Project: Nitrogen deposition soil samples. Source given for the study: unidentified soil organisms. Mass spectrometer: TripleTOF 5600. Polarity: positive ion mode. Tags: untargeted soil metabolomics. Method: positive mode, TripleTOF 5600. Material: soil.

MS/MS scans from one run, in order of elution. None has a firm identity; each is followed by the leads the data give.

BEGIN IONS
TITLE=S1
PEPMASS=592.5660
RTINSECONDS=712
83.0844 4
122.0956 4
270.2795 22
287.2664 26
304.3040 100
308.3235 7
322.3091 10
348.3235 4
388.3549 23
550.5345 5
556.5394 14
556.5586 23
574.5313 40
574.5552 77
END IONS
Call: The ion is C38H74NO3+. This scan alone may not settle the call.

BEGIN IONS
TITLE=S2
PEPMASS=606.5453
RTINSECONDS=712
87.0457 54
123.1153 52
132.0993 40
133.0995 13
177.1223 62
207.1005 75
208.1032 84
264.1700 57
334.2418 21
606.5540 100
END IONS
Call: The ion is C36H73NNaO4+. This ion alone may not settle the call.

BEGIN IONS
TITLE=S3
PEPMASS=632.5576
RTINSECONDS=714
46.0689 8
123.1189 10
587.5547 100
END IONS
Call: The ion is C38H75NNaO4+. This ion alone may not settle the call.

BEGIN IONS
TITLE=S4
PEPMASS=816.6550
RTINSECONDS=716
163.0732 5
184.0707 5
195.0398 4
262.2523 6 C18H32N+
280.2659 7
341.3031 4
384.3335 4
533.2158 4
538.4830 4
590.4756 6
600.5740 5
618.5861 17 C40H76NO3+
636.5977 64 C40H78NO4+
654.6018 100 C40H80NO5+
665.6033 7 C42H81O5+
667.6147 3
681.6511 4
753.7106 7
END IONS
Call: Tentatively the lipid HexCer 40:1;O4 (C46H89NO10, [M+H]+).

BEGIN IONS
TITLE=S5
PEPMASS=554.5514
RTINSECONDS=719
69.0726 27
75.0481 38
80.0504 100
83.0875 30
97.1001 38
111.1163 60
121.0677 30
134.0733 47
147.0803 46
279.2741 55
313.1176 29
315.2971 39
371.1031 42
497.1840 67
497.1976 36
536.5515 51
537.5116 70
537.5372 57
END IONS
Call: Best ion formula, uncertain: C35H72NO3+.

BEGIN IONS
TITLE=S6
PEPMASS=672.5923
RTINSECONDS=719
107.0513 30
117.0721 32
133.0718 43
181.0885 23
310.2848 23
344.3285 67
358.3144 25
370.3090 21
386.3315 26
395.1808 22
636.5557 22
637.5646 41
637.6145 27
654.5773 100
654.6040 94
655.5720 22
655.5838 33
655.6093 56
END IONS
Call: Best ion formula, uncertain: C43H78NO4+.

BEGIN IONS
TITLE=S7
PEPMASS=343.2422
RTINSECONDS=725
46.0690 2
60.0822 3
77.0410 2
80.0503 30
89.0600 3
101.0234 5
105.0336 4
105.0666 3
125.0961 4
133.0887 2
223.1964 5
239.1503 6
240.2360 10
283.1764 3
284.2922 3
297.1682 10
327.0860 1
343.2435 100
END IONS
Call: Low-mass fragments fit 101.0234 C4H5O3+, 89.0600 C4H9O2+, 80.0503 C5H6N+.

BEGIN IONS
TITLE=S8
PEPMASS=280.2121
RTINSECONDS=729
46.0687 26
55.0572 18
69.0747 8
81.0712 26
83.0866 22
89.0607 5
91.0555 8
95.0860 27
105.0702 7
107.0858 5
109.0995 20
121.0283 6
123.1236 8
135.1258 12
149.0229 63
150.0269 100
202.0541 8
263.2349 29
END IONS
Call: Best ion formula, uncertain: C13H30NO5+. The call may need more than this one scan. Some main peaks are unassigned, so the spectrum may be mixed.

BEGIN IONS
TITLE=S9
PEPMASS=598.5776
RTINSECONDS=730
81.0717 2
97.0988 2
266.2812 4
269.1202 7
284.2825 10
294.3085 4
308.3368 4
340.3638 6
562.5413 15
580.5664 100 C37H74NO3+
581.5308 6
598.5789 20 C37H76NO4+ (precursor)
END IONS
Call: Best ion formula, uncertain: C37H76NO4+.

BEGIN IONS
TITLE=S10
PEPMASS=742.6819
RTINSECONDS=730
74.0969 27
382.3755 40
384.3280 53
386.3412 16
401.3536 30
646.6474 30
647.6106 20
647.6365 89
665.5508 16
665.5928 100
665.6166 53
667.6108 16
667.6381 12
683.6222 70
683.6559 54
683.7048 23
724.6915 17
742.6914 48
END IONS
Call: Low-mass fragments fit 74.0969 C4H12N+. Candidate ion formulas, none certain: C47H88N3O3+ (80% of fragment height).

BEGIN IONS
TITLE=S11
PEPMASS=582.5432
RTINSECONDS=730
46.0711 10
69.0697 12 C5H9+
95.0864 14 C7H11+
133.0644 8 C9H9O+
179.1786 5 C13H23+
195.0322 20
247.2406 11 C18H31+
265.2534 100 C18H33O+
283.2502 24
283.2811 12
310.3182 26
497.2274 32
529.4848 33
547.5096 25 C36H67O3+
564.5769 17
565.5069 34
END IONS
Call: Best ion formula, uncertain: C36H72NO4+.

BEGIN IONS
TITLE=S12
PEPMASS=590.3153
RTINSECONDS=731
89.0608 9 C4H9O2+
111.0439 12 C6H7O2+
121.0632 5
129.0539 10 C6H9O3+
133.0881 8
135.0785 5
147.0811 4 C10H11O+
155.0708 6 C8H11O3+
165.0849 8
173.0811 26 C8H13O4+
201.1125 10 C10H17O4+
227.1269 7 C12H19O4+
247.2072 16 C17H27O+
291.2281 13
373.1842 13 C18H29O8+
573.2905 100 C28H45O12+
573.3924 27
590.3207 29 C28H48NO12+ (precursor)
END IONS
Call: Likely formula C28H44O12 ([M+NH4]+, ion C28H48NO12+).
Ranked candidates for C28H44O12 [M+NH4]+: O=C1CCCCC(=O)OCCCCOC(=O)CCC(=O)OCCCCOC(=O)CCCCC(=O)OCCCCO1 (in silico), p=0.11 | something else, p=0.89

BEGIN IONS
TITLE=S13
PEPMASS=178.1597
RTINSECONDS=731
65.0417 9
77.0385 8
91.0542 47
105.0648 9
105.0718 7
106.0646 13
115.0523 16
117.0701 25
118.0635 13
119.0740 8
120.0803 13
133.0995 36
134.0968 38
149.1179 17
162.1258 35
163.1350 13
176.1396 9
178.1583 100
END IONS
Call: Best ion formula, uncertain: C12H20N+. The call may need more than this one scan.

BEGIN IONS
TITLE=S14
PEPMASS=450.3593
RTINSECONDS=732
60.0805 5 C3H10N+
75.0459 5
105.0704 17 C8H9+
107.0482 32 C7H7O+
109.0619 3
119.0880 18
121.0628 13
133.0643 100 C9H9O+
135.0853 11
145.0643 16 C10H9O+
147.0799 62 C10H11O+
163.0752 24 C10H11O2+
165.0894 22
181.0870 61 C10H13O3+
223.1319 19 C13H19O3+
349.1608 10
373.1886 6
391.2130 12
END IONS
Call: Best ion formula, uncertain: C27H48NO4+.

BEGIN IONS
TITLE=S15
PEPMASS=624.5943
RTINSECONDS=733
272.2586 5 C16H34NO2+
310.3120 2
334.3470 10 C23H44N+
352.3578 9 C23H46NO+
374.2306 2
565.5579 4 C37H73O3+
588.5668 9 C39H74NO2+
606.4457 5
606.5778 100 C39H76NO3+
624.5879 39 C39H78NO4+ (precursor)
END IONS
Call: Tentatively the lipid Cer 39:1;O3 (C39H77NO4, [M+H]+).
